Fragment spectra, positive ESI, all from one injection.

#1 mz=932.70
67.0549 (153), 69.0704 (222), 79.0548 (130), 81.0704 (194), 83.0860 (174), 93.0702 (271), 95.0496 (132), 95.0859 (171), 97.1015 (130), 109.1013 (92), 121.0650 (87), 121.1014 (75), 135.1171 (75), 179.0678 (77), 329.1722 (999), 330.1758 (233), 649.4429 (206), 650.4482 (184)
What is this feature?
C57H96NaO8+; most likely C57H96O8 as [M+Na]+. No structure assigned. The selected precursor is its M+1 isotope peak. Estimated probability 0.70. Observed at 623 s.

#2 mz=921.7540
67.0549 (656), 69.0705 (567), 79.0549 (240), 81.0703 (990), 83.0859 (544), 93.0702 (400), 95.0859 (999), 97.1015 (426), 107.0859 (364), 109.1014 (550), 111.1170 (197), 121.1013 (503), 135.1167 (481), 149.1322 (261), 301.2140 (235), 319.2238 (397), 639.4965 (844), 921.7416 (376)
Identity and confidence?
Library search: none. No formula scored well. Low-mass fragments fit 149.1322 C11H17+, 111.1170 C8H15+, 109.1014 C8H13+, 107.0859 C8H11+, 97.1015 C7H13+, 95.0859 C7H11+, 93.0702 C7H9+, 83.0859 C6H11+, 81.0703 C6H9+, 69.0705 C5H9+. Observed at 618 s.

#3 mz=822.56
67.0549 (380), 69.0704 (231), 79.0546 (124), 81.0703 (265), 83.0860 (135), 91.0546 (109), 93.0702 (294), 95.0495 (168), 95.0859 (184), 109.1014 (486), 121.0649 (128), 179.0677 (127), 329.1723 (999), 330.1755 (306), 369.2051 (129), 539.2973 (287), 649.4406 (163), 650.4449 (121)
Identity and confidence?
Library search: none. No formula scored well. Low-mass fragments fit 121.0649 C8H9O+, 109.1014 C8H13+, 95.0859 C7H11+, 95.0495 C6H7O+, 93.0702 C7H9+, 91.0546 C7H7+, 83.0860 C6H11+, 81.0703 C6H9+, 79.0546 C6H7+, 69.0704 C5H9+. Observed at 620 s.

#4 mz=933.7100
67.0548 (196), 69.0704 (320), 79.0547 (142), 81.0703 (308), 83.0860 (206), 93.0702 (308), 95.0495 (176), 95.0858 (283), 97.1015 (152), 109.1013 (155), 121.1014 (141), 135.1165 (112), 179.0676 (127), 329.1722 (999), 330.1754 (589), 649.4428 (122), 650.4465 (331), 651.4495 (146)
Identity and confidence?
Best ion formula, uncertain: C57H96NaO8+. The selected precursor is its M+2 isotope peak. Estimated probability 0.73. Observed at 618 s.

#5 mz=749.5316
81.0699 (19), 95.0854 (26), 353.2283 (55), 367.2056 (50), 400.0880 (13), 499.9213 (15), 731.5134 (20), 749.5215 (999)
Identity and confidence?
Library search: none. No formula scored well. Low-mass fragments fit 95.0854 C7H11+, 81.0699 C6H9+. Observed at 642 s.

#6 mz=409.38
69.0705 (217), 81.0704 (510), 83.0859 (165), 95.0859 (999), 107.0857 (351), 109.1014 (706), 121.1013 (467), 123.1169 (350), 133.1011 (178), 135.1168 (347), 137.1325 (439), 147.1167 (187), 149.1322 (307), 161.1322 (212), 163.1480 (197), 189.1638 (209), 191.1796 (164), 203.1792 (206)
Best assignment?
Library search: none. No formula scored well. Low-mass fragments fit 163.1480 C12H19+, 161.1322 C12H17+, 149.1322 C11H17+, 147.1167 C11H15+, 137.1325 C10H17+, 123.1169 C9H15+, 109.1014 C8H13+, 107.0857 C8H11+, 95.0859 C7H11+, 83.0859 C6H11+, 81.0704 C6H9+. Observed at 586 s.

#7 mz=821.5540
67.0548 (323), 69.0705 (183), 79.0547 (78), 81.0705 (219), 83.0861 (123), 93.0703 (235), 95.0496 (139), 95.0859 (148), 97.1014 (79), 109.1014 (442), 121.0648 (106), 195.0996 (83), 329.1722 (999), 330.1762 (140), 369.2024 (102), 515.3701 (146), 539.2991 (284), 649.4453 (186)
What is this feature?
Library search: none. No formula scored well. Low-mass fragments fit 121.0648 C8H9O+, 109.1014 C8H13+, 97.1014 C7H13+, 95.0859 C7H11+, 95.0496 C6H7O+, 93.0703 C7H9+, 83.0861 C6H11+, 81.0705 C6H9+, 79.0547 C6H7+, 69.0705 C5H9+. Observed at 619 s.

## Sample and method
Sample origin: Euphorbiaceae
Acquired on: Q-Exactive Plus
Preparation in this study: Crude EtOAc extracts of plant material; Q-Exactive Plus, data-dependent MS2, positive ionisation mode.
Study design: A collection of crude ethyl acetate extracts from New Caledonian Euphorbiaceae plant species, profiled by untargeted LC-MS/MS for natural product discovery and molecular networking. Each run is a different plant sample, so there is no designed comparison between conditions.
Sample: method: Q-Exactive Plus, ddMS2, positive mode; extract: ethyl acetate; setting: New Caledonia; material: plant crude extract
Study: New Caledonian Euphorbiaceae part1
